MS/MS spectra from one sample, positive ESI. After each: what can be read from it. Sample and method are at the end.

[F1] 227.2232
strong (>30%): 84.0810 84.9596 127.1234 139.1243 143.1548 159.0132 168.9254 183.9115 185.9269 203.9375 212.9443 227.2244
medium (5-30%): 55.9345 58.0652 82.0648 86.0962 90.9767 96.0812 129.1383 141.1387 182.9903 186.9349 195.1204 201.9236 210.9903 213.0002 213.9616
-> Best ion formula, uncertain: C12H27N4+. Much of the strong signal is not assigned to this ion. The spectrum may be mixed. Observed at 7.5 min. Energy setting: 32.

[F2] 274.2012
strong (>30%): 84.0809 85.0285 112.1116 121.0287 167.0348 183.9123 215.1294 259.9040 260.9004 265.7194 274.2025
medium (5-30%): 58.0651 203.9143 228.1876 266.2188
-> Best ion formula, uncertain: C14H28NO4+. The spectrum may be mixed. Observed at 7.5 min. Energy setting: 32.

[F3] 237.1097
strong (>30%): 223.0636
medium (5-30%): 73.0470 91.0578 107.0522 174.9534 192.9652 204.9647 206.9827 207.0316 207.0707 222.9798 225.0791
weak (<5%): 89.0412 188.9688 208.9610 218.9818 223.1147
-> Reads as siloxane background ion. The spectrum may be mixed. Observed at 7.5 min. Energy setting: 32.

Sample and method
Organism: Homo sapiens
Acquired on: Thermo Q Exactive HF-X Orbitrap
Preparation in this study: Seminal plasma (50 µL) extracted with methanol containing tryptophan-d5, dried, reconstituted in water-methanol; reversed-phase UPLC HSS T3 C18, Q Exactive HF-X Orbitrap.
Material: seminal plasma
Birth outcome: Not-live birth
Clinical group: low semen quality
Sample metadata: seminal quality: LSQ
Title: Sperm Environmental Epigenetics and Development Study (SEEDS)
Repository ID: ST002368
